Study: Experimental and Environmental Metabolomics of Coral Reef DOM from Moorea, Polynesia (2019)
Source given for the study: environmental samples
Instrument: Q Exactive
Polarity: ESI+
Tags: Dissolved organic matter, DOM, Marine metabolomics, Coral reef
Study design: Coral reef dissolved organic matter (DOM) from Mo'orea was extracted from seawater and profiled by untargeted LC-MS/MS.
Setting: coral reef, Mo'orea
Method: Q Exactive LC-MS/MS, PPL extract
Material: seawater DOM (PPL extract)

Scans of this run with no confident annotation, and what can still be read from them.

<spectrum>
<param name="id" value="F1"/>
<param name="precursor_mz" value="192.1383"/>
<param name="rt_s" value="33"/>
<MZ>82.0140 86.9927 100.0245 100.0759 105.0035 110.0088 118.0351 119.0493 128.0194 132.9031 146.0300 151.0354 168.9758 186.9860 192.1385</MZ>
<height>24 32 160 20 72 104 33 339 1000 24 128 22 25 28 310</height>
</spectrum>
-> Ion formula C12H18NO+; adduct and structure open. Much of the strong signal is not assigned to this ion.

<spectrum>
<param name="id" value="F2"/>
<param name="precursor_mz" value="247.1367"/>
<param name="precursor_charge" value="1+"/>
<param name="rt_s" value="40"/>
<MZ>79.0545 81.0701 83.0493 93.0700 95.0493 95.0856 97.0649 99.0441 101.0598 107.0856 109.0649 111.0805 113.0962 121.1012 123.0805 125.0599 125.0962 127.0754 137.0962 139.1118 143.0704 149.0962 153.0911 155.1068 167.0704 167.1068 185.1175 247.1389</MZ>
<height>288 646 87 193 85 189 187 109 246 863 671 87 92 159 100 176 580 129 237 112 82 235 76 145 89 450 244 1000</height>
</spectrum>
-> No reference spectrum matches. Tentative formulas, best first: C12H23O3S+, score 0.58. If right, neutral C12H22O3S, [M+H]+. Under C12H23O3S+: assigned ions: 185.1175 C10H17O3+, 167.1068 C10H15O2+, 155.1068 C9H15O2+, 153.0911 C9H13O2+, 149.0962 C10H13O+, 143.0704 C7H11O3+, 139.1118 C9H15O+, 137.0962 C9H13O+, 127.0754 C7H11O2+, 125.0962 C8H13O+, 125.0599 C7H9O2+, 121.1012 C9H13+, 113.0962 C7H13O+, 111.0805 C7H11O+, 109.0649 C7H9O+, 107.0856 C8H11+, 101.0598 C5H9O2+, 99.0441 C5H7O2+, 97.0649 C6H9O+, 95.0856 C7H11+, 95.0493 C6H7O+, 93.0700 C7H9+, 83.0493 C5H7O+, 81.0701 C6H9+, 79.0545 C6H7+.

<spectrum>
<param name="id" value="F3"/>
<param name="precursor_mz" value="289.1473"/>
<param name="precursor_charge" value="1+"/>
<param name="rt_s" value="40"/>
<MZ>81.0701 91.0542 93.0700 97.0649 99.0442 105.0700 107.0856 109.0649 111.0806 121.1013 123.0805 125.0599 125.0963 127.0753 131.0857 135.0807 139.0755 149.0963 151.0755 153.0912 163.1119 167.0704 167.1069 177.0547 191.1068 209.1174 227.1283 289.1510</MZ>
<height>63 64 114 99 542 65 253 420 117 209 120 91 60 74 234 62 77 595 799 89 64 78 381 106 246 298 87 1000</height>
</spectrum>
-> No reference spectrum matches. Tentative formulas, best first: C14H25O4S+, score 0.47. Low-mass fragments fit 167.1069 C10H15O2+, 153.0912 C9H13O2+, 139.0755 C8H11O2+, 131.0857 C10H11+, 127.0753 C7H11O2+, 125.0963 C8H13O+, 125.0599 C7H9O2+, 121.1013 C9H13+, 111.0806 C7H11O+, 109.0649 C7H9O+, 107.0856 C8H11+, 105.0700 C8H9+, 99.0442 C5H7O2+, 97.0649 C6H9O+, 93.0700 C7H9+, 91.0542 C7H7+, 81.0701 C6H9+.

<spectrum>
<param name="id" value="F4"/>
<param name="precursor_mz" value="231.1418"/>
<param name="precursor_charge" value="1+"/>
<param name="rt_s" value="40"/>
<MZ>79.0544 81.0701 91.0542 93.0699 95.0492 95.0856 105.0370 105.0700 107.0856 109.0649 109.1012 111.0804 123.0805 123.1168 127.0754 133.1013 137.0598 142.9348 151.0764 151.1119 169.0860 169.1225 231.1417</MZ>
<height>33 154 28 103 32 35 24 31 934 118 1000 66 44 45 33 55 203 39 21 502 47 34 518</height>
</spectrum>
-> Best ion formula, uncertain: C12H23O2S+. A better scan would help confirm this. (p = 0.90).
Assigned peaks: 81.0701 C6H9+ | 93.0699 C7H9+ | 107.0856 C8H11+ | 109.0649 C7H9O+ | 109.1012 C8H13+ | 111.0804 C7H11O+ | 123.1168 C9H15+ | 133.1013 C10H13+ | 151.1119 C10H15O+ | 231.1417 C12H23O2S+ (precursor)

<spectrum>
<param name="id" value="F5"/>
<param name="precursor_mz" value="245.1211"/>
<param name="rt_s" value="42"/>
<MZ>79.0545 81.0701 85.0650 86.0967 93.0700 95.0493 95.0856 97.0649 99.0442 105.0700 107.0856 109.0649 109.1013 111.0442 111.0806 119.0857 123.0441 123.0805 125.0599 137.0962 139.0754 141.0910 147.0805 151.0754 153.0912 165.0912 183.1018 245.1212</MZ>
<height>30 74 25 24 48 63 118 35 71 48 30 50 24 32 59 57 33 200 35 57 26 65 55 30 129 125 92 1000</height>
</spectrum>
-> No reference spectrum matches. No confident formula. Low-mass fragments fit 153.0912 C9H13O2+, 141.0910 C8H13O2+, 137.0962 C9H13O+, 125.0599 C7H9O2+, 111.0806 C7H11O+, 111.0442 C6H7O2+, 109.1013 C8H13+, 109.0649 C7H9O+, 107.0856 C8H11+, 99.0442 C5H7O2+, 97.0649 C6H9O+, 95.0856 C7H11+, 95.0493 C6H7O+, 93.0700 C7H9+, 85.0650 C5H9O+, 81.0701 C6H9+, 79.0545 C6H7+.

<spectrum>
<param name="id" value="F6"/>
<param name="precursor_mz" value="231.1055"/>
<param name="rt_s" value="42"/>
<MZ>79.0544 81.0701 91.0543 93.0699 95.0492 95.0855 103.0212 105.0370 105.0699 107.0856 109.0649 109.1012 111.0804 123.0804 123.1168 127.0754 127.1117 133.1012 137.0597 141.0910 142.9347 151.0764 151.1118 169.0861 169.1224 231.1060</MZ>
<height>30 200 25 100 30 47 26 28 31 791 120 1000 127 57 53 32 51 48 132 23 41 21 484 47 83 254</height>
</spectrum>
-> Best ion formula, uncertain: C11H19O3S+. (p = 0.56).
Assigned peaks: 81.0701 C6H9+ | 93.0699 C7H9+ | 95.0855 C7H11+ | 107.0856 C8H11+ | 109.0649 C7H9O+ | 109.1012 C8H13+ | 111.0804 C7H11O+ | 123.1168 C9H15+ | 127.1117 C8H15O+ | 133.1012 C10H13+ | 137.0597 C8H9O2+ | 151.1118 C10H15O+ | 169.0861 C9H13O3+ | 169.1224 C10H17O2+ | 231.1060 C11H19O3S+ (precursor)

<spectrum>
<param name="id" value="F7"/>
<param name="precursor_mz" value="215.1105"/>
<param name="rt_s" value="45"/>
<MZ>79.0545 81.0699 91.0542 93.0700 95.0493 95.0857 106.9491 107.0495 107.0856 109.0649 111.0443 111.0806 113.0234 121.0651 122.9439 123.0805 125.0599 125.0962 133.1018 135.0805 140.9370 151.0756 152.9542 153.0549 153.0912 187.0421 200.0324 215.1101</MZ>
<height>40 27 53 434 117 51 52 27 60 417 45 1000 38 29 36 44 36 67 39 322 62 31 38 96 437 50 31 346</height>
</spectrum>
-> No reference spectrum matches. Tentative formulas, best first: C11H19O2S+, score 0.37. Low-mass fragments fit 153.0912 C9H13O2+, 125.0962 C8H13O+, 111.0806 C7H11O+, 109.0649 C7H9O+, 107.0856 C8H11+, 95.0857 C7H11+, 95.0493 C6H7O+, 93.0700 C7H9+.

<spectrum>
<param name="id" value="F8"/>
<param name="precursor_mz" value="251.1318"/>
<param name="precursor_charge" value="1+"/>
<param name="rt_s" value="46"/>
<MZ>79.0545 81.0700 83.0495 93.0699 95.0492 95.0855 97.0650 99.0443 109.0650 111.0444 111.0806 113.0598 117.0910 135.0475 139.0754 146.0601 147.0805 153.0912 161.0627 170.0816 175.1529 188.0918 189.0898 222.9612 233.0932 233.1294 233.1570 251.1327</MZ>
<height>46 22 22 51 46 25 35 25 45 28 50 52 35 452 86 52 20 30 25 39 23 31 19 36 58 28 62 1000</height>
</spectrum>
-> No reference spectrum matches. Tentative formulas, best first: C11H23O4S+, score 0.10. Low-mass fragments fit 117.0910 C6H13O2+, 95.0855 C7H11+, 93.0699 C7H9+, 79.0545 C6H7+.

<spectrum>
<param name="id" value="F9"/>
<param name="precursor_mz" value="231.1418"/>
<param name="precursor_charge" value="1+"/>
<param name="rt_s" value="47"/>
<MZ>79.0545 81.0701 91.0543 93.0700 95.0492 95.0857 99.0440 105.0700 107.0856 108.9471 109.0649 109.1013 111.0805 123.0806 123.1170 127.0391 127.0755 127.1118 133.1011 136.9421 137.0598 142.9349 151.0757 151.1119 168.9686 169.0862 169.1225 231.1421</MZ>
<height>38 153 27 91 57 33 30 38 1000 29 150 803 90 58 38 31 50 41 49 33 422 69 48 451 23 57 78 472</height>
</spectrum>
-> Ion formula C12H23O2S+; adduct and structure open. A better scan would help confirm this. (p = 0.93).
Assigned peaks: 81.0701 C6H9+ | 93.0700 C7H9+ | 95.0492 C6H7O+ | 107.0856 C8H11+ | 109.0649 C7H9O+ | 109.1013 C8H13+ | 111.0805 C7H11O+ | 127.0755 C7H11O2+ | 127.1118 C8H15O+ | 133.1011 C10H13+ | 151.1119 C10H15O+ | 169.1225 C10H17O2+ | 231.1421 C12H23O2S+ (precursor)

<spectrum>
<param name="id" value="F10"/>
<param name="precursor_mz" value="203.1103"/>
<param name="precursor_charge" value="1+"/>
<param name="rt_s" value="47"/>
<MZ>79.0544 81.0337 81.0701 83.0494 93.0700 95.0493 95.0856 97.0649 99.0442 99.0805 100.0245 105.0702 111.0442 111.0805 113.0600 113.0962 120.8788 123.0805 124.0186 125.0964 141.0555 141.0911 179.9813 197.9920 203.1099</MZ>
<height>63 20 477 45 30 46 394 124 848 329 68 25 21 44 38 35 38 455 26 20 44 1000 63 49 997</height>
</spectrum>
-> Best ion formula, uncertain: C10H19O2S+. (p = 0.82).
Assigned peaks: 79.0544 C6H7+ | 81.0701 C6H9+ | 83.0494 C5H7O+ | 95.0493 C6H7O+ | 95.0856 C7H11+ | 97.0649 C6H9O+ | 99.0442 C5H7O2+ | 99.0805 C6H11O+ | 111.0805 C7H11O+ | 141.0911 C8H13O2+ | 203.1099 C10H19O2S+ (precursor)

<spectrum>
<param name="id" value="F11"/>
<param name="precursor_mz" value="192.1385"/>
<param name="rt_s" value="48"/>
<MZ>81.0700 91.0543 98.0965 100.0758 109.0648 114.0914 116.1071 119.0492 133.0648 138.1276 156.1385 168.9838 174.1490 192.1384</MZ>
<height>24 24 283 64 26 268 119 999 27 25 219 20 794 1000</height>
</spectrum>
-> Tentatively DEET, CCN(CC)C(=O)c1cccc(C)c1 or a related isomer (C12H17NO, [M+H]+). (p = 0.60).
Structure candidates for C12H17NO [M+H]+, most likely first: DEET, CCN(CC)C(=O)c1cccc(C)c1: 40% | N,N-diethyl-4-methylbenzamide, CCN(CC)C(=O)c1ccc(C)cc1: 8% | not listed: 52%
Assigned peaks: 98.0965 C6H12N+ | 100.0758 C5H10NO+ | 114.0914 C6H12NO+ | 116.1071 C6H14NO+ | 119.0492 C8H7O+ | 192.1384 C12H18NO+ (precursor)

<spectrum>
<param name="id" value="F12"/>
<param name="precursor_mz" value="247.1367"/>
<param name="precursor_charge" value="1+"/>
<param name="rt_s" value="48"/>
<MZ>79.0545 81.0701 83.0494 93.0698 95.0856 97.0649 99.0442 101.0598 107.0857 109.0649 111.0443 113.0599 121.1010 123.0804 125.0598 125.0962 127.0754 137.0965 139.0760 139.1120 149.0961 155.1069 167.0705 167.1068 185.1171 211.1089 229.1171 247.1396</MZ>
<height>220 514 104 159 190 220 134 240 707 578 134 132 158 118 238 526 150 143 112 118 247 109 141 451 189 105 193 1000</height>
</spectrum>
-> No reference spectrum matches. No confident formula. Low-mass fragments fit 155.1069 C9H15O2+, 139.1120 C9H15O+, 127.0754 C7H11O2+, 125.0962 C8H13O+, 113.0599 C6H9O2+, 101.0598 C5H9O2+, 99.0442 C5H7O2+, 97.0649 C6H9O+, 95.0856 C7H11+, 83.0494 C5H7O+, 81.0701 C6H9+.

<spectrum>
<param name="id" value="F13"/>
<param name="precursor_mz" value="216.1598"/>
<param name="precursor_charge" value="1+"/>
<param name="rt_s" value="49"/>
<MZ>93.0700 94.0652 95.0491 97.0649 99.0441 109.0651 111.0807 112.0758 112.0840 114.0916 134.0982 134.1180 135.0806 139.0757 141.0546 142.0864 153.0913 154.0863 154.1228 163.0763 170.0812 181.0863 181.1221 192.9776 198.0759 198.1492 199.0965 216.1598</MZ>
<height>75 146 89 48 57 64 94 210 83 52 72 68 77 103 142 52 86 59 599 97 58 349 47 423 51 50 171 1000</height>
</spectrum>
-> Best ion formula, uncertain: C11H22NO3+. (p = 0.82).
Assigned peaks: 93.0700 C7H9+ | 94.0652 C6H8N+ | 95.0491 C6H7O+ | 97.0649 C6H9O+ | 99.0441 C5H7O2+ | 109.0651 C7H9O+ | 111.0807 C7H11O+ | 112.0758 C6H10NO+ | 114.0916 C6H12NO+ | 134.1180 C6H16NO2+ | 135.0806 C9H11O+ | 139.0757 C8H11O2+ | 142.0864 C7H12NO2+ | 153.0913 C9H13O2+ | 154.0863 C8H12NO2+ | 154.1228 C9H16NO+ | 181.1221 C11H17O2+ | 198.1492 C11H20NO2+ | 216.1598 C11H22NO3+ (precursor)

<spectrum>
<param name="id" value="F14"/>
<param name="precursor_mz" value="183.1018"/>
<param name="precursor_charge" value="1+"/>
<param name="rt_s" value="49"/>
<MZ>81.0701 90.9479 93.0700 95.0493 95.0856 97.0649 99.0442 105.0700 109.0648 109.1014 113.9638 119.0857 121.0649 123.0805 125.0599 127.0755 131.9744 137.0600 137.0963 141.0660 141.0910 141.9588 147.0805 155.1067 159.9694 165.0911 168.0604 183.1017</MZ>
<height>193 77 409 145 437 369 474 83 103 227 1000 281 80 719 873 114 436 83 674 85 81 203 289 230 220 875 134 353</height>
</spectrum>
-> Ion C10H15O3+, likely [M+H]+ of C10H14O3; structure open. (p = 0.83).
Assigned peaks: 81.0701 C6H9+ | 93.0700 C7H9+ | 95.0493 C6H7O+ | 95.0856 C7H11+ | 97.0649 C6H9O+ | 99.0442 C5H7O2+ | 105.0700 C8H9+ | 109.0648 C7H9O+ | 109.1014 C8H13+ | 119.0857 C9H11+ | 121.0649 C8H9O+ | 125.0599 C7H9O2+ | 127.0755 C7H11O2+ | 137.0600 C8H9O2+ | 137.0963 C9H13O+ | 141.0910 C8H13O2+ | 147.0805 C10H11O+ | 155.1067 C9H15O2+ | 165.0911 C10H13O2+ | 183.1017 C10H15O3+ (precursor)

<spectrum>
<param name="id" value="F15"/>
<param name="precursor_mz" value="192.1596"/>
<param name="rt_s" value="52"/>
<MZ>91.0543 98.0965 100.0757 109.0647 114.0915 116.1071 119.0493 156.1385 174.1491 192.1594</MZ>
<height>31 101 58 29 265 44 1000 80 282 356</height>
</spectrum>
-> [M+H]+ of C9H21NO3, probably Triisopropanolamine, CC(O)CN(CC(C)O)CC(C)O.

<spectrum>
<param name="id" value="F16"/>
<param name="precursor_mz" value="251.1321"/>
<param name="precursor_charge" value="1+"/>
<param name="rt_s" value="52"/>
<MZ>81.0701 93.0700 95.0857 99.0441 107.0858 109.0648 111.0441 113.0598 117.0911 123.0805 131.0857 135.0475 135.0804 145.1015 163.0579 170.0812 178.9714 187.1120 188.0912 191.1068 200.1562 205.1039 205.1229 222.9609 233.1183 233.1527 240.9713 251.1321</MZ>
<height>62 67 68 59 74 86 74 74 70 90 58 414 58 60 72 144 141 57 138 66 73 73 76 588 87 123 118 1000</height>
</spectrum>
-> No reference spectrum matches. No confident formula. Low-mass fragments fit 145.1015 C11H13+, 131.0857 C10H11+, 117.0911 C6H13O2+, 107.0858 C8H11+, 95.0857 C7H11+, 93.0700 C7H9+, 81.0701 C6H9+.

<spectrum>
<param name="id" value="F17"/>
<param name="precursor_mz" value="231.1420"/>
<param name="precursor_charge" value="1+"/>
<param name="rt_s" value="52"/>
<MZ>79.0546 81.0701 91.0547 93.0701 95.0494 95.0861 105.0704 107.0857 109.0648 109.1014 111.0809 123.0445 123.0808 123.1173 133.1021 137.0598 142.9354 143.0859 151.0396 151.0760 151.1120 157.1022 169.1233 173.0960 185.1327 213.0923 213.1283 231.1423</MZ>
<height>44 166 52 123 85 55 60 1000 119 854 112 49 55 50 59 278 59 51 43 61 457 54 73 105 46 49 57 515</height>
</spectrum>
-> Ion formula C12H23O2S+; adduct and structure open. A better scan would help confirm this. (p = 0.92).
Assigned peaks: 79.0546 C6H7+ | 81.0701 C6H9+ | 91.0547 C7H7+ | 93.0701 C7H9+ | 95.0494 C6H7O+ | 95.0861 C7H11+ | 105.0704 C8H9+ | 107.0857 C8H11+ | 109.0648 C7H9O+ | 109.1014 C8H13+ | 111.0809 C7H11O+ | 123.1173 C9H15+ | 133.1021 C10H13+ | 151.1120 C10H15O+ | 169.1233 C10H17O2+ | 231.1423 C12H23O2S+ (precursor)

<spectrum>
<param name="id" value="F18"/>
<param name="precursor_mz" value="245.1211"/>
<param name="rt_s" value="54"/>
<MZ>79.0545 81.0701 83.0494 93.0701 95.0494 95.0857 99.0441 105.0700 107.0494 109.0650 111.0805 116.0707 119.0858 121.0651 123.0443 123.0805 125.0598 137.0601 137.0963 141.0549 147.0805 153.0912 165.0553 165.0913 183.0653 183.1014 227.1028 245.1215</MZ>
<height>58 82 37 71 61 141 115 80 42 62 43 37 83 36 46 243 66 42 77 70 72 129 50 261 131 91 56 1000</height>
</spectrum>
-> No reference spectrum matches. No confident formula. Low-mass fragments fit 153.0912 C9H13O2+, 141.0549 C7H9O3+, 137.0963 C9H13O+, 125.0598 C7H9O2+, 116.0707 C5H10NO2+, 111.0805 C7H11O+, 109.0650 C7H9O+, 99.0441 C5H7O2+, 95.0857 C7H11+, 95.0494 C6H7O+, 93.0701 C7H9+, 83.0494 C5H7O+, 81.0701 C6H9+, 79.0545 C6H7+.

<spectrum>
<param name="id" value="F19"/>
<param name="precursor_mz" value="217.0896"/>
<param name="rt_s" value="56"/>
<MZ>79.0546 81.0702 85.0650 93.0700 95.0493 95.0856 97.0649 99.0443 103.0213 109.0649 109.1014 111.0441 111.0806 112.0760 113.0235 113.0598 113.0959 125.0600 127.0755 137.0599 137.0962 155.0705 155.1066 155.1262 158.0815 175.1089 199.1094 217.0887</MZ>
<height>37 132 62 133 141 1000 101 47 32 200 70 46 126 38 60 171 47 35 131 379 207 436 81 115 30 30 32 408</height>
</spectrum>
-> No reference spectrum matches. Tentative formulas, best first: C10H17O3S+, score 0.81. Under C10H17O3S+: main product ions: 155.1066 C9H15O2+, 155.0705 C8H11O3+, 137.0962 C9H13O+, 137.0599 C8H9O2+, 127.0755 C7H11O2+, 113.0959 C7H13O+, 113.0598 C6H9O2+, 113.0235 C5H5O3+, 111.0806 C7H11O+, 111.0441 C6H7O2+, 109.1014 C8H13+, 109.0649 C7H9O+, 99.0443 C5H7O2+, 97.0649 C6H9O+, 95.0856 C7H11+, 95.0493 C6H7O+, 93.0700 C7H9+, 85.0650 C5H9O+, 81.0702 C6H9+.
